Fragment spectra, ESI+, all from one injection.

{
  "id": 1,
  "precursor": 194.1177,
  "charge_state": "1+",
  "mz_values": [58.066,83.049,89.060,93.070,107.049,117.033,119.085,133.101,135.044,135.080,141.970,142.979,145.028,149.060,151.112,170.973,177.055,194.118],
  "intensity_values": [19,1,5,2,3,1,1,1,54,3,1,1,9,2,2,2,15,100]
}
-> Ion formula probably C11H16NO2+. Elutes at 126 s.
Candidates for C11H16NO2 [M]+, with the chance of each: 16% (4-carboxyphenyl)methyl-trimethylazanium, C[N+](C)(C)Cc1ccc(C(=O)O)cc1; 84% not listed
Peaks: 58.066 C3H8N+; 107.049 C7H7O+ (loss of C4H9NO); 135.044 C8H7O2+ (loss of C3H9N); 135.080 C9H11O+ (loss of C2H5NO); 194.118 precursor

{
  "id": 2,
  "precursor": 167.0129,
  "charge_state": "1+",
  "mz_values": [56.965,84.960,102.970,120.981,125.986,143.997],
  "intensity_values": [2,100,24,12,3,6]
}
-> Likely inorganic or metal-containing ion. Elutes at 143 s.

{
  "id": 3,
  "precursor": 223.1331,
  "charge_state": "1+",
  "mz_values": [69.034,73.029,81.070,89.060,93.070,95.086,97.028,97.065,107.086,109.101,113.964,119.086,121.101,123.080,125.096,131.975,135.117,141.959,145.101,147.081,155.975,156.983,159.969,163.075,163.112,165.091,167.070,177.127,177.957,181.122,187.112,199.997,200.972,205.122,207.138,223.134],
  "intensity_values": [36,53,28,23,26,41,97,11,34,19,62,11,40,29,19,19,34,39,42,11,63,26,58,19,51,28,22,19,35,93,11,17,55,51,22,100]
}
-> Likely formula C13H18O3 ([M+H]+, ion C13H19O3+). Elutes at 147 s.
Peaks: 69.034 C4H5O+; 73.029 C3H5O2+; 81.070 C6H9+; 93.070 C7H9+; 95.086 C7H11+; 97.028 C5H5O2+; 97.065 C6H9O+; 107.086 C8H11+; 109.101 C8H13+; 119.086 C9H11+; 121.101 C9H13+; 123.080 C8H11O+; 125.096 C8H13O+ (loss of C5H6O2); 135.117 C10H15+ (loss of C3H4O3); 145.101 C11H13+ (loss of C2H6O3); 147.081 C10H11O+ (loss of C3H8O2); 163.075 C10H11O2+ (loss of C3H8O); 163.112 C11H15O+ (loss of C2H4O2); 165.091 C10H13O2+ (loss of C3H6O); 167.070 C9H11O3+ (loss of C4H8); 177.127 C12H17O+ (loss of CH2O2); 181.122 C11H17O2+ (loss of C2H2O); 187.112 C13H15O+ (loss of 2 H2O); 205.122 C13H17O2+ (loss of H2O); 223.134 precursor

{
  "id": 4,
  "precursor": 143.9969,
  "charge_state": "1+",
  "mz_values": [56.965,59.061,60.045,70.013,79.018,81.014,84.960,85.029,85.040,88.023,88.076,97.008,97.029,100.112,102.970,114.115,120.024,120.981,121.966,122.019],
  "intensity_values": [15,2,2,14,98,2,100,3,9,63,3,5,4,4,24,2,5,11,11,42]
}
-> Fragments with one fitting formula: 79.018 C5H3O+. Elutes at 143 s.

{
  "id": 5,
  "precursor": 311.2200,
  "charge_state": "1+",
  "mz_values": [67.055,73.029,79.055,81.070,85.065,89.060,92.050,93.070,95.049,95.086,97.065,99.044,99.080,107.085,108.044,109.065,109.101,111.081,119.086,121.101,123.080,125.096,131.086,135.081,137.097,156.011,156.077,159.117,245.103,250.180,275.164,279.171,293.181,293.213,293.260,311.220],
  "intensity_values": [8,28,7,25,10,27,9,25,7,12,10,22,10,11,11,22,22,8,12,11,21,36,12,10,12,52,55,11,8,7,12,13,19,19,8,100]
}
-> Ion formula probably C18H31O4+. This scan alone may not settle the call. Elutes at 152 s.
Peaks: 67.055 C5H7+; 73.029 C3H5O2+; 79.055 C6H7+; 81.070 C6H9+; 85.065 C5H9O+; 93.070 C7H9+; 95.049 C6H7O+; 95.086 C7H11+; 97.065 C6H9O+; 99.044 C5H7O2+; 99.080 C6H11O+; 107.085 C8H11+; 109.065 C7H9O+; 109.101 C8H13+; 111.081 C7H11O+; 119.086 C9H11+; 121.101 C9H13+; 123.080 C8H11O+; 125.096 C8H13O+; 131.086 C10H11+; 135.081 C9H11O+; 137.097 C9H13O+; 159.117 C12H15+; 311.220 precursor

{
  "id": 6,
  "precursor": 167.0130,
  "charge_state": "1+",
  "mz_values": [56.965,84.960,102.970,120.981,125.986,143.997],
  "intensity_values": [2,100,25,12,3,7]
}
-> Likely inorganic or metal-containing ion. Elutes at 120 s.

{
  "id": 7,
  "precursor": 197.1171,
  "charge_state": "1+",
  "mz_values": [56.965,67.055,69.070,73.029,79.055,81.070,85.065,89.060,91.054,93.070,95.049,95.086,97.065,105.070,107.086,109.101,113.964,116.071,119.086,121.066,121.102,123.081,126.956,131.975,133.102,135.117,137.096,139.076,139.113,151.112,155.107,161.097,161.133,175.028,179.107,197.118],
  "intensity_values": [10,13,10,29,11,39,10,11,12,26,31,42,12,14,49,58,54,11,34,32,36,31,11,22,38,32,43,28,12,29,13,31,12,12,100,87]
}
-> Likely formula C11H16O3 ([M+H]+, ion C11H17O3+). Elutes at 143 s.
Candidates for C11H16O3 [M+H]+, with the chance of each: 17% Loliolide, CC1(C)CC(O)CC2(C)OC(=O)C=C12; 83% not listed
Peaks: 67.055 C5H7+; 69.070 C5H9+; 73.029 C3H5O2+; 79.055 C6H7+; 81.070 C6H9+; 85.065 C5H9O+; 91.054 C7H7+; 93.070 C7H9+; 95.049 C6H7O+; 95.086 C7H11+; 97.065 C6H9O+; 105.070 C8H9+ (loss of C3H8O3); 107.086 C8H11+ (loss of C3H6O3); 109.101 C8H13+ (loss of C3H4O3); 119.086 C9H11+ (loss of C2H6O3); 121.066 C8H9O+ (loss of C3H8O2); 121.102 C9H13+ (loss of C2H4O3); 123.081 C8H11O+ (loss of C3H6O2); 133.102 C10H13+ (loss of CH2O2 + H2O); 135.117 C10H15+ (loss of CH2O3); 137.096 C9H13O+ (loss of C2H4O2); 139.076 C8H11O2+ (loss of C3H6O); 139.113 C9H15O+ (loss of C2H2O2); 151.112 C10H15O+ (loss of CH2O2); 155.107 C9H15O2+ (loss of C2H2O); 161.097 C11H13O+ (loss of 2 H2O); 179.107 C11H15O2+ (loss of H2O); 197.118 precursor

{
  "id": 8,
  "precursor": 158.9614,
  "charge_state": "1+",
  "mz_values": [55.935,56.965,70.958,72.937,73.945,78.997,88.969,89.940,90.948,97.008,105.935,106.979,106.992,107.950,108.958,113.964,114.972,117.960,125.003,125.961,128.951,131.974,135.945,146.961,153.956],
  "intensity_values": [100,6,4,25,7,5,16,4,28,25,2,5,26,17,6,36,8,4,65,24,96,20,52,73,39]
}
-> Likely inorganic or metal-containing ion. Elutes at 134 s.

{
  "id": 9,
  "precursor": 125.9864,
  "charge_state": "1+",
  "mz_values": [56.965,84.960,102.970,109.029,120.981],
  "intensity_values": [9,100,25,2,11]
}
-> Probably not a sample metabolite as such: calcium adduct ion, CaC3H4NO2+. Elutes at 120 s.

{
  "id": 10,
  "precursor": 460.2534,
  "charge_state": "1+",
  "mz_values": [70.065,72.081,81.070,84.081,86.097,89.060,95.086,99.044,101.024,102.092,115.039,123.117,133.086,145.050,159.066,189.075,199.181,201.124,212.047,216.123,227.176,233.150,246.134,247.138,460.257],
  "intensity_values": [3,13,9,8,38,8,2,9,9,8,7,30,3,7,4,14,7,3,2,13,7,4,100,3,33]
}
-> Ion formula probably C22H38NO9+. This scan alone may not settle the call. Elutes at 121 s.
Peaks: 72.081 C4H10N+; 81.070 C6H9+; 84.081 C5H10N+; 86.097 C5H12N+; 89.060 C4H9O2+; 99.044 C5H7O2+; 101.024 C4H5O3+; 102.092 C5H12NO+; 115.039 C5H7O3+; 123.117 C9H15+; 145.050 C6H9O4+; 189.075 C8H13O5+; 216.123 C10H18NO4+; 246.134 C11H20NO5+; 460.257 precursor

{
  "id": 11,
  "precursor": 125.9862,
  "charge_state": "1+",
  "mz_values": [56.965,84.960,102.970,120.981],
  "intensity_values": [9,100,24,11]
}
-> Probably not a sample metabolite as such: calcium adduct ion, CaC3H4NO2+. Elutes at 149 s.

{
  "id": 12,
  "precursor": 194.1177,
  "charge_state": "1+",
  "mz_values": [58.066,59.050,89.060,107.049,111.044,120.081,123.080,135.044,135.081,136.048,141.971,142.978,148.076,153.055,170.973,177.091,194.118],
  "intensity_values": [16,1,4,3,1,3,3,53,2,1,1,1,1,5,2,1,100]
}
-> Likely formula C11H16NO2 ([M]+, ion C11H16NO2+). Elutes at 115 s.
Candidates for C11H16NO2 [M]+, with the chance of each: 57% (4-carboxyphenyl)methyl-trimethylazanium, C[N+](C)(C)Cc1ccc(C(=O)O)cc1; 6% (3-carboxyphenyl)methyl-trimethylazanium, C[N+](C)(C)Cc1cccc(C(=O)O)c1; 37% not listed
Peaks: 58.066 C3H8N+; 107.049 C7H7O+ (loss of C4H9NO); 120.081 C8H10N+ (loss of C3H6O2); 123.080 C8H11O+ (loss of C3H5NO); 135.044 C8H7O2+ (loss of C3H9N); 194.118 precursor

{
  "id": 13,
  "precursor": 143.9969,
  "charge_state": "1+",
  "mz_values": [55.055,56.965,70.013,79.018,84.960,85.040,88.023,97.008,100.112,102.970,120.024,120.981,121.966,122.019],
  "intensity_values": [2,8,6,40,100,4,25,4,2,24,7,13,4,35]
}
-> Likely inorganic or metal-containing ion. This scan alone may not settle the call. Elutes at 119 s.

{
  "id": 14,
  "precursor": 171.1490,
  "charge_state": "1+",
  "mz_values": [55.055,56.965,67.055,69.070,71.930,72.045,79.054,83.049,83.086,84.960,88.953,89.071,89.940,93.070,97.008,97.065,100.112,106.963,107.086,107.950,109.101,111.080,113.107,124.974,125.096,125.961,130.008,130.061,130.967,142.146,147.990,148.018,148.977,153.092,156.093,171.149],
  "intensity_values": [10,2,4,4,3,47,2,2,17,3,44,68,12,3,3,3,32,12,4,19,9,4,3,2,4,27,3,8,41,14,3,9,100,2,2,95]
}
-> Likely formula C9H18N2O ([M+H]+, ion C9H19N2O+). Elutes at 151 s.

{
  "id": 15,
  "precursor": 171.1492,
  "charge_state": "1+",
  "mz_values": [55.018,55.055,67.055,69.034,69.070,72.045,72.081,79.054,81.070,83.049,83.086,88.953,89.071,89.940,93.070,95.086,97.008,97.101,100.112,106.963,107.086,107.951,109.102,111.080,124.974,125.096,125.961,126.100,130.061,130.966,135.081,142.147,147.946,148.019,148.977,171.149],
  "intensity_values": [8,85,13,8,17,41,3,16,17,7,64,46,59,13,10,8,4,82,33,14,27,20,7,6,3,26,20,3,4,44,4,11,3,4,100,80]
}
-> Likely formula C9H18N2O ([M+H]+, ion C9H19N2O+). This scan alone may not settle the call. Elutes at 139 s.
Candidates for C9H18N2O [M+H]+, with the chance of each: 19% 3-Cyclohexyl-1,1-dimethylurea, CN(C)C(=O)NC1CCCCC1; 81% not listed
Peaks: 55.018 C3H3O+; 55.055 C4H7+; 67.055 C5H7+; 69.034 C4H5O+; 69.070 C5H9+; 72.045 C3H6NO+ (loss of C6H13N); 79.054 C6H7+ (loss of C3H12N2O); 81.070 C6H9+ (loss of C3H10N2O); 83.049 C5H7O+ (loss of C4H12N2); 83.086 C6H11+ (loss of C3H8N2O); 89.071 C3H9N2O+ (loss of C6H10); 93.070 C7H9+ (loss of C2H10N2O); 95.086 C7H11+ (loss of C2H8N2O); 97.101 C7H13+ (loss of C2H6N2O); 100.112 C6H14N+ (loss of C3H5NO); 107.086 C8H11+ (loss of CH8N2O); 109.102 C8H13+ (loss of CH6N2O); 111.080 C7H11O+ (loss of C2H8N2); 125.096 C8H13O+ (loss of CH6N2); 171.149 precursor

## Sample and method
Source given for the study: environmental samples
Instrument: Q Exactive
Preparation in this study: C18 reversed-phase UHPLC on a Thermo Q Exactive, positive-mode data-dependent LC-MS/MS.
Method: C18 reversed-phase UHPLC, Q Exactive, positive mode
Data set: EMP 500 Metabolomics
Accession: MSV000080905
